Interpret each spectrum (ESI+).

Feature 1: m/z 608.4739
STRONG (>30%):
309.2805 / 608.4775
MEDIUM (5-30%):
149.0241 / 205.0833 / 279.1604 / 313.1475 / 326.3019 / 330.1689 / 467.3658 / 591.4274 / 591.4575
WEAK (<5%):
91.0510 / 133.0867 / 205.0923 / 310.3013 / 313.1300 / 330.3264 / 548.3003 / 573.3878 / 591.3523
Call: Ion C32H66NO9+, likely [M+NH4]+ of C32H62O9; structure open. A better scan would help confirm this. RT = 3.0 min.
Chance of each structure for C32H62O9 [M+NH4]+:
  CCCCCCCCC=CCCCCCCCC(=O)OCCOCCOCCOCCOCCOCCOCCO (in silico) (0.15)
  other (0.85)
Annotated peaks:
  149.0241 = C8H5O3+
  279.1604 = C16H23O4+
  309.2805 = C20H37O2+
  313.1475 = C12H25O9+
  608.4775 = C32H66NO9+ (precursor)

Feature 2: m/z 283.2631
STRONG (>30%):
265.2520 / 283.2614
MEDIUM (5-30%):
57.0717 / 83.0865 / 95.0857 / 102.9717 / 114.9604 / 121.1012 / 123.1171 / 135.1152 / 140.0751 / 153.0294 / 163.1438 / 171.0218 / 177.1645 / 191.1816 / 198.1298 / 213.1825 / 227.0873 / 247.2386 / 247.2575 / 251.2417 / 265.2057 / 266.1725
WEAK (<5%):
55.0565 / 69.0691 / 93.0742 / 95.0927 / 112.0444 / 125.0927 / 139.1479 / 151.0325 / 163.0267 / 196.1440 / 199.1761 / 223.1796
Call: Tentatively the lipid FA 18:1 (C18H34O2, [M+H]+). RT = 3.0 min

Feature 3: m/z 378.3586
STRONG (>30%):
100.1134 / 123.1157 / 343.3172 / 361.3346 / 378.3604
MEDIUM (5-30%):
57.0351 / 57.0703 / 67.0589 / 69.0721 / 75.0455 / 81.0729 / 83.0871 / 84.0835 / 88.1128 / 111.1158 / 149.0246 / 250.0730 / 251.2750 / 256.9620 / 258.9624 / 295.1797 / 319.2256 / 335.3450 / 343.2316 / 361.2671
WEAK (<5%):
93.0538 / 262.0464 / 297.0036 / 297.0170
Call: Fragments with one fitting formula: 111.1158 C8H15+, 88.1128 C5H14N+, 57.0703 C4H9+. Formula: undetermined. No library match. RT = 3.0 min

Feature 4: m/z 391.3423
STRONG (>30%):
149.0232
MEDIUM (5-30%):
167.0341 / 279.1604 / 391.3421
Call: Best ion formula, uncertain: C22H47O5+. The call may need more than this one scan. RT = 3.0 min

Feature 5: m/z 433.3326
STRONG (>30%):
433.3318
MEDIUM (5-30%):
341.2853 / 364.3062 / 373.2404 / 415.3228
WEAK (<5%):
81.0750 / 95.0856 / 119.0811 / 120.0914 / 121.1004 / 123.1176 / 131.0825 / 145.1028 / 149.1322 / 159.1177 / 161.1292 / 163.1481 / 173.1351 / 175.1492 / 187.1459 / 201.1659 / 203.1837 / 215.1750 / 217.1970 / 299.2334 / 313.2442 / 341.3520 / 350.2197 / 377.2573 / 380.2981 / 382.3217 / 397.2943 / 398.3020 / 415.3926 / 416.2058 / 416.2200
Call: Composition C27H45O4+; not identified further. RT = 3.0 min

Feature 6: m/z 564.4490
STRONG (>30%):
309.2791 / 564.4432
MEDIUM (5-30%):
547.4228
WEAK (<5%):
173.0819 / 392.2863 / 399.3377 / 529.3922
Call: Tentatively CCCCCCCCC=CCCCCCCCC(=O)OCCOCCOCCOCCOCCOCCO or a related isomer (C30H58O8, [M+NH4]+). A better scan would help confirm this. RT = 3.1 min.
Chance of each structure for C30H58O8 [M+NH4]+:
  CCCCCCCCC=CCCCCCCCC(=O)OCCOCCOCCOCCOCCOCCO (0.69)
  other (0.31)
Annotated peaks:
  173.0819 = C8H13O4+
  309.2791 = C20H37O2+
  547.4228 = C30H59O8+
  564.4432 = C30H62NO8+ (precursor)

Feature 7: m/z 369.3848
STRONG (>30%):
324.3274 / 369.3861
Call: Ion C23H49N2O+, likely [M+H]+ of C23H48N2O; structure open. A better scan would help confirm this. RT = 3.1 min.
Chance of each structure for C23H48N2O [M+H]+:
  Stearamidopropyl dimethylamine, CCCCCCCCCCCCCCCCCC(=O)NCCCN(C)C (0.35)
  N-[3-(dimethylamino)propyl]-16-methylheptadecanamide, CC(C)CCCCCCCCCCCCCCC(=O)NCCCN(C)C (0.21)
  N-[1-(dimethylamino)propan-2-yl]octadecanamide, CCCCCCCCCCCCCCCCCC(=O)NC(C)CN(C)C (0.06)
  other (0.38)
Annotated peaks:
  324.3274 = C21H42NO+
  369.3861 = C23H49N2O+ (precursor)

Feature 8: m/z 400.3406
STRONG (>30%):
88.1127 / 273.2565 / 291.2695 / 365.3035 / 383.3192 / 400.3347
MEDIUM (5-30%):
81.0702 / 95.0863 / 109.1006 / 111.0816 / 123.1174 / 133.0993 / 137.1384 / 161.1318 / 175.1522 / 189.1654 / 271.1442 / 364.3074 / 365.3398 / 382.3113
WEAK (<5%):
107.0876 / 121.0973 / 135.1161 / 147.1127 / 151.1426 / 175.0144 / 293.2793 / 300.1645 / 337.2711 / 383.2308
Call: Precursor loses H2O + NH3 to 365.3035. Fragments with one fitting formula: 161.1318 C12H17+, 147.1127 C6H15N2O2+, 135.1161 C10H15+, 123.1174 C9H15+, 109.1006 C8H13+, 95.0863 C7H11+, 88.1127 C5H14N+, 81.0702 C6H9+. Formula: undetermined. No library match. RT = 3.1 min

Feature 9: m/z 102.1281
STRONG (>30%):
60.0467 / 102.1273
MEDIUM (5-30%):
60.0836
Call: Best ion formula, uncertain: C6H16N+. RT = 3.1 min

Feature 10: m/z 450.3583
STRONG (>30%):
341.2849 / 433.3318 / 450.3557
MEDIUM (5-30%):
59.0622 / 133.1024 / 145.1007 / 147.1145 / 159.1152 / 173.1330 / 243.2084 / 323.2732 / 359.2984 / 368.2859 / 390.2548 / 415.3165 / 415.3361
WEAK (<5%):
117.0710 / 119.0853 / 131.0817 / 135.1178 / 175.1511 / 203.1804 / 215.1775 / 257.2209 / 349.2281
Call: Best ion formula, uncertain: C27H48NO4+. This ion alone may not settle the call. RT = 3.1 min.
Annotated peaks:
  119.0853 = C9H11+
  135.1178 = C10H15+
  145.1007 = C11H13+
  173.1330 = C13H17+
  203.1804 = C15H23+
  323.2732 = C24H35+
  341.2849 = C24H37O+
  433.3318 = C27H45O4+
  450.3557 = C27H48NO4+ (precursor)

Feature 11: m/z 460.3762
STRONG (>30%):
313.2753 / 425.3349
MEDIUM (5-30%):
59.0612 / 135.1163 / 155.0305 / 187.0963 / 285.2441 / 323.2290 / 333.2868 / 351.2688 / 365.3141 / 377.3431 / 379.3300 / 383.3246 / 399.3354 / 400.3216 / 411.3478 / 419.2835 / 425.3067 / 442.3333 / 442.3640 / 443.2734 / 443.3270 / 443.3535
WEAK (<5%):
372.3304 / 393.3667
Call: Tentative formulas, best first: C24H50N3O5+ (60% of fragment height). Top candidate: [M+H]+ of C24H49N3O5. Assuming C24H50N3O5+: fragment formulas: 442.3640 C24H48N3O4+, 425.3349 C24H45N2O4+, 383.3246 C22H43N2O3+, 379.3300 C23H43N2O2+, 365.3141 C22H41N2O2+, 313.2753 C19H37O3+, 285.2441 C17H33O3+, 187.0963 C9H15O4+, 135.1163 C10H15+, 59.0612 C2H7N2+. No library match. RT = 3.1 min

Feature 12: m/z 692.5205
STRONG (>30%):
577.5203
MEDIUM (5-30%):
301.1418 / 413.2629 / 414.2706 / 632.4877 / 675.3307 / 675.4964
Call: Best ion formula, uncertain: C37H75NO8P+. RT = 3.1 min.
Annotated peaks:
  675.4964 = C37H72O8P+

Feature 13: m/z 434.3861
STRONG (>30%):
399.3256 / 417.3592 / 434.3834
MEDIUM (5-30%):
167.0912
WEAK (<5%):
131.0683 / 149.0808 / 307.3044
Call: Precursor loses NH3 to 417.3592. Formula: undetermined. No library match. RT = 3.2 min

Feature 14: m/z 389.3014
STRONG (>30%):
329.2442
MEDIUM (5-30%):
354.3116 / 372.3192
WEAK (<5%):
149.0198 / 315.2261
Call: Tentative formulas, best first: C20H41N2O5+ (48% of fragment height). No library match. RT = 3.2 min

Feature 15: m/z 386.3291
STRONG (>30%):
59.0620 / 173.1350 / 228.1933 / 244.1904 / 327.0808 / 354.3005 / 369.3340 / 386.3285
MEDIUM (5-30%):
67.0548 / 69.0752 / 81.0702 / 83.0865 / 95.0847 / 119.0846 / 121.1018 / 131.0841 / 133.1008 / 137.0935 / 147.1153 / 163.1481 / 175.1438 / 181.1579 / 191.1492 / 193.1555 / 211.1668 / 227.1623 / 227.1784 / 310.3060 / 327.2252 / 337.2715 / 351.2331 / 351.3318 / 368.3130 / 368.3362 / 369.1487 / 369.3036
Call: Best ion formula, uncertain: C22H44NO4+. A better scan would help confirm this. RT = 3.2 min

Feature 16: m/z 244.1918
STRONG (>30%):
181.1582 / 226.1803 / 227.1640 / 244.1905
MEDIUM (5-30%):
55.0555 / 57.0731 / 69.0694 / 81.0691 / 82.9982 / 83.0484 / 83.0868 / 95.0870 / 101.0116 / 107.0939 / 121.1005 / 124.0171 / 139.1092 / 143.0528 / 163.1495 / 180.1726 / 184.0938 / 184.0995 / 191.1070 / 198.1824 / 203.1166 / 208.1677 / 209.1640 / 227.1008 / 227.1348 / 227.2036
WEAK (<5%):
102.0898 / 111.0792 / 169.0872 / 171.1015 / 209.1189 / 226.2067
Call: Ion C13H26NO3+, likely [M+H]+ of C13H25NO3; structure open. RT = 3.3 min

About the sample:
Organism: Mus musculus
Material: macrophages
Method: QTOF positive mode
Treatment: palmitate + oleate
Genotype: wild type
Project: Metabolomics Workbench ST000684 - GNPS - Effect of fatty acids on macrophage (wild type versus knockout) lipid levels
